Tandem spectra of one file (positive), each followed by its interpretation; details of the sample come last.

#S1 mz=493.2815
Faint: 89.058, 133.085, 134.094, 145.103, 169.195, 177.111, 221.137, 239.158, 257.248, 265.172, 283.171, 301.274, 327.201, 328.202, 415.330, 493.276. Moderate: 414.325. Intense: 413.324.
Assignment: [M+Na]+ of C22H46O8S; probably CCCCCCCCCCCCCCOCCOCCOCCOCCOS(=O)(=O)O or a near isomer. Likely class: Organic sulfuric acids and derivatives. It comes off at 6.6 min.
Candidates for C22H46O8S [M+Na]+, with the chance of each: CCCCCCCCCCCCCCOCCOCCOCCOCCOS(=O)(=O)O, p=0.72 | something else, p=0.28
Annotated peaks: 89.058: C4H9O2+ | 133.085: C6H13O3+ | 177.111: C8H17O4+ | 327.201: C14H31O8+ | 413.324: C22H46NaO5+ | 493.276: precursor

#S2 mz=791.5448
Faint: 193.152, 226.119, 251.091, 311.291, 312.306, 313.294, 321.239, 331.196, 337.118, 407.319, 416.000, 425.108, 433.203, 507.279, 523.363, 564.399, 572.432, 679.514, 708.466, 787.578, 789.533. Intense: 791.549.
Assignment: Best ion formula, uncertain: C40H80NaO13+. This ion alone may not settle the call. It comes off at 8.1 min.

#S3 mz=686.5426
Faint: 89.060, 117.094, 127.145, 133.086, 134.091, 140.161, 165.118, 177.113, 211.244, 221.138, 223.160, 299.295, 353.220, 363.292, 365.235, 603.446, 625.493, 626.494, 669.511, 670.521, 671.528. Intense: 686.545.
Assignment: Best ion formula, uncertain: C35H76NO11+. It comes off at 7.6 min.
Annotated peaks: 89.060: C4H9O2+ | 133.086: C6H13O3+ | 221.138: C10H21O5+ | 299.295: C19H39O2+ | 625.493: C33H69O10+ | 669.511: C35H73O11+ | 686.545: precursor

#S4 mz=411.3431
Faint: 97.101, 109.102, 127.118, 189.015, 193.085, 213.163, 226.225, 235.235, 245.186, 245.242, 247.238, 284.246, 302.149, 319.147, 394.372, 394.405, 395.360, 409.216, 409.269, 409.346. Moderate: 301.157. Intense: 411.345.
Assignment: Low-mass fragments fit 109.102 C8H13+, 97.101 C7H13+. It comes off at 8.4 min.

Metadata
Species: Homo sapiens
MS platform: maXis
Study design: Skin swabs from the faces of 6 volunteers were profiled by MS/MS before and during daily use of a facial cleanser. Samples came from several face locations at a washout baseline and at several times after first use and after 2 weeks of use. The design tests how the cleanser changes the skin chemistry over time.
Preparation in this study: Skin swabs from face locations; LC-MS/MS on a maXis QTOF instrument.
Treatment: Colgate facial cleanser
Time: day 14, 24 hours after use
Material: facial skin swab
Title: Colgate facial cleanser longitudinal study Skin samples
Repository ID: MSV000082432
